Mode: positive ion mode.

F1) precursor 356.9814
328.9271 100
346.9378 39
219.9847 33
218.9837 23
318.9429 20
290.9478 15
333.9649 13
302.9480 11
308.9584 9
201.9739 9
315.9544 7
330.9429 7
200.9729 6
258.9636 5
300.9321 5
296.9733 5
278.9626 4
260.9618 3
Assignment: Likely inorganic or metal-containing ion. (p = 0.65). Retention 0.7 min.

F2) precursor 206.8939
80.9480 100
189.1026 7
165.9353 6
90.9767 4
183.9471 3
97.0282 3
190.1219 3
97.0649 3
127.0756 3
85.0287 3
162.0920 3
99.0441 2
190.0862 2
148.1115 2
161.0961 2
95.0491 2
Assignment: Reads as salt cluster ion (CHO2Cl2Na4+). (p = 0.95). Retention 0.8 min.

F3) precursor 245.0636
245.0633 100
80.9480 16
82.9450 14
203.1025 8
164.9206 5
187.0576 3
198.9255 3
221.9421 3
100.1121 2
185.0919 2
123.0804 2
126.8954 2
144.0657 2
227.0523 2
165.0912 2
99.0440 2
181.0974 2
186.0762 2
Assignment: Neutral losses: H2O to 227.0523. Fragments with one fitting formula: 99.0440 C5H7O2+. Retention 0.9 min.

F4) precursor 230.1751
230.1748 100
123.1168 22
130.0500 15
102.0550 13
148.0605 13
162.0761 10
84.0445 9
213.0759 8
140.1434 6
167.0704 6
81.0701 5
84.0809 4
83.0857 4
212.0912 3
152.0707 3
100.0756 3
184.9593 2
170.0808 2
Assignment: C12H24NO3+; most likely C12H23NO3 as [M+H]+. No structure assigned. (p = 0.83). Retention 2.3 min.
Peak assignments: 81.0701 C6H9+; 83.0857 C6H11+; 84.0445 C4H6NO+; 84.0809 C5H10N+; 100.0756 C5H10NO+; 102.0550 C4H8NO2+; 123.1168 C9H15+; 130.0500 C5H8NO3+; 140.1434 C9H18N+ (loss of C3H6O3); 230.1748 precursor

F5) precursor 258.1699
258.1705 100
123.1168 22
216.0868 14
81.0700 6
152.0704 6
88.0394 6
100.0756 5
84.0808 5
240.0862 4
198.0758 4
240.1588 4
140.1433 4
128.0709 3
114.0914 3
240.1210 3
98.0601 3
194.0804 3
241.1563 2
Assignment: Ion formula probably C13H24NO4+. (p = 0.81). Retention 2.3 min.
Peak assignments: 81.0700 C6H9+; 84.0808 C5H10N+; 88.0394 C3H6NO2+; 98.0601 C5H8NO+; 100.0756 C5H10NO+; 114.0914 C6H12NO+; 123.1168 C9H15+; 128.0709 C6H10NO2+; 140.1433 C9H18N+; 240.1588 C13H22NO3+ (loss of H2O); 258.1705 precursor

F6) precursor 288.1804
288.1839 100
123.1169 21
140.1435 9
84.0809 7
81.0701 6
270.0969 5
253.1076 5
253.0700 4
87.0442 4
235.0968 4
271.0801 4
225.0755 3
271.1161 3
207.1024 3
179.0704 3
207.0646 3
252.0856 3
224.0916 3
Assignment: Fragments with one fitting formula: 140.1435 C9H18N+, 123.1169 C9H15+, 87.0442 C4H7O2+, 84.0809 C5H10N+, 81.0701 C6H9+. Tentative formulas, best first: C14H26NO5+, score 0.17. Retention 2.4 min.

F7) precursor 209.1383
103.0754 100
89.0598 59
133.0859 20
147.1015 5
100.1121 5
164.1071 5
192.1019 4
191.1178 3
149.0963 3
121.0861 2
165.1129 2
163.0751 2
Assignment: Likely COCCOCCOCCOCCO (C9H20O5, [M+H]+). Likely class: Organooxygen compounds. (p = 0.82). Retention 3.1 min.
Peak assignments: 89.0598 C4H9O2+; 103.0754 C5H11O2+ (*CCOCCOC); 133.0859 C6H13O3+ (loss of C3H8O2); 147.1015 C7H15O3+ (*CCOCCOCCOC)
Structure candidates for C9H20O5 [M+H]+, most likely first: COCCOCCOCCOCCO, p=0.82; other, p=0.18

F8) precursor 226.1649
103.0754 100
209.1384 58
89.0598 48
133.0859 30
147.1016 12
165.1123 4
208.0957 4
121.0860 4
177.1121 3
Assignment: Likely COCCOCCOCCOCCO (C9H20O5, [M+NH4]+). Likely class: Organooxygen compounds. (p = 0.81). Retention 3.1 min.
Peak assignments: 89.0598 C4H9O2+; 103.0754 C5H11O2+ (*CCOCCOC); 133.0859 C6H13O3+ (loss of C3H11NO2); 147.1016 C7H15O3+ (*CCOCCOCCOC); 165.1123 C7H17O4+ (loss of C2H7NO); 209.1384 C9H21O5+ (loss of NH3)
Structure candidates for C9H20O5 [M+NH4]+, most likely first: COCCOCCOCCOCCO, p=0.81; other, p=0.19

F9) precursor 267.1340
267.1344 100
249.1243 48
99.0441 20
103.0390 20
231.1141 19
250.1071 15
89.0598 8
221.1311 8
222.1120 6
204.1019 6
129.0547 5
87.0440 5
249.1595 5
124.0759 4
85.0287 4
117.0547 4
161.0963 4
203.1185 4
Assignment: C13H19N2O4+; most likely C13H18N2O4 as [M+H]+. No structure assigned. (p = 0.76). Retention 3.1 min.
Peak assignments: 85.0287 C4H5O2+; 87.0440 C4H7O2+; 89.0598 C4H9O2+; 99.0441 C5H7O2+; 103.0390 C4H7O3+; 117.0547 C5H9O3+; 124.0759 C7H10NO+; 129.0547 C6H9O3+; 161.0963 C11H13O+; 203.1185 C12H15N2O+ (loss of CH2O2 + H2O); 204.1019 C12H14NO2+ (loss of CH5NO2); 222.1120 C12H16NO3+ (loss of CH3NO); 249.1243 C13H17N2O3+ (loss of H2O); 250.1071 C13H16NO4+ (loss of NH3); 267.1344 precursor

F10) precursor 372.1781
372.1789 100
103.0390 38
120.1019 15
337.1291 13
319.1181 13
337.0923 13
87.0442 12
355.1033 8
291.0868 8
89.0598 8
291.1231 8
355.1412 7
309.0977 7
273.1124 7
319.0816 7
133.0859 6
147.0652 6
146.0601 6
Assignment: Ion formula probably C19H27NNaO5+. Another ion of the same compound would help confirm this. (p = 0.70). Retention 3.1 min.
Peak assignments: 87.0442 C4H7O2+; 103.0390 C4H7O3+; 120.1019 C5H14NO2+; 146.0601 C9H8NO+; 147.0652 C6H11O4+; 273.1124 C16H17O4+ (loss of C3H10NNaO); 291.1231 C16H19O5+ (loss of C3H8NNa); 372.1789 precursor

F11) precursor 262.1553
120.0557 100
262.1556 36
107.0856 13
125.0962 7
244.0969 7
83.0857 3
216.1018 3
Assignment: Ion formula probably C14H20N3O2+. (p = 0.64). Retention 5.7 min.
Peak assignments: 107.0856 C8H11+; 120.0557 C6H6N3+; 125.0962 C8H13O+; 262.1556 precursor

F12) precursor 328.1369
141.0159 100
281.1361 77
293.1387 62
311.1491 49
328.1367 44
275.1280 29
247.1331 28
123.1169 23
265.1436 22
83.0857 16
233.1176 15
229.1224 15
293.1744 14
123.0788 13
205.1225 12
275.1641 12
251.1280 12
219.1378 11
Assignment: Ion formula probably C13H23NNaO7+. Another ion of the same compound would help confirm this. Retention 6.1 min.

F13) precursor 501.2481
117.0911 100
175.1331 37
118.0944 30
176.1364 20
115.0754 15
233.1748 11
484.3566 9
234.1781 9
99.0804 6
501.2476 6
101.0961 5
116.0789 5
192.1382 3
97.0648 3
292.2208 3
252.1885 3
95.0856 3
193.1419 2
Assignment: Fragments with one fitting formula: 117.0911 C6H13O2+, 115.0754 C6H11O2+, 101.0961 C6H13O+, 99.0804 C6H11O+. Retention 7.9 min.

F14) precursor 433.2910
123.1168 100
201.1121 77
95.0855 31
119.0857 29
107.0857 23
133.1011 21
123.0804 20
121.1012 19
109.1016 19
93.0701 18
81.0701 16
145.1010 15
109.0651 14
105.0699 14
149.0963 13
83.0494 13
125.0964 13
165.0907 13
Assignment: Fragments with one fitting formula: 149.0963 C10H13O+, 145.1010 C11H13+, 133.1011 C10H13+, 125.0964 C8H13O+, 123.1168 C9H15+, 123.0804 C8H11O+, 121.1012 C9H13+, 119.0857 C9H11+, 109.1016 C8H13+, 109.0651 C7H9O+, 107.0857 C8H11+, 105.0699 C8H9+, 95.0855 C7H11+, 93.0701 C7H9+, 83.0494 C5H7O+, 81.0701 C6H9+. Retention 9.0 min.

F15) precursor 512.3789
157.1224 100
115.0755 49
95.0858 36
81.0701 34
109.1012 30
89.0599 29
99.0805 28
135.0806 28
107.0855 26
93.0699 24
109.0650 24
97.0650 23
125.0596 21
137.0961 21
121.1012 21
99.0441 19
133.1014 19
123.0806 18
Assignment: Tentative formulas, best first: C25H54NO9+, score 0.62. Top candidate: [M+NH4]+ of C25H50O9. Under C25H54NO9+: fragments: 157.1224 C9H17O2+, 137.0961 C9H13O+, 135.0806 C9H11O+, 133.1014 C10H13+, 125.0596 C7H9O2+, 123.0806 C8H11O+, 121.1012 C9H13+, 115.0755 C6H11O2+, 109.1012 C8H13+, 109.0650 C7H9O+, 107.0855 C8H11+, 99.0805 C6H11O+, 99.0441 C5H7O2+, 97.0650 C6H9O+, 95.0858 C7H11+, 93.0699 C7H9+, 89.0599 C4H9O2+, 81.0701 C6H9+. Retention 9.4 min.

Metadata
Source given for the study: environmental samples
Acquired on: Q Exactive
Preparation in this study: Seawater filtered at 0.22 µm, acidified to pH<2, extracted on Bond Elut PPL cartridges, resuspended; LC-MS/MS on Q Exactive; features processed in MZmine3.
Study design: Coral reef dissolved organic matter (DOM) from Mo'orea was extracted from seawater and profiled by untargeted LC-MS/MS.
Method: Q Exactive LC-MS/MS, PPL extract
Material: seawater DOM (PPL extract)
Setting: coral reef, Mo'orea
Study: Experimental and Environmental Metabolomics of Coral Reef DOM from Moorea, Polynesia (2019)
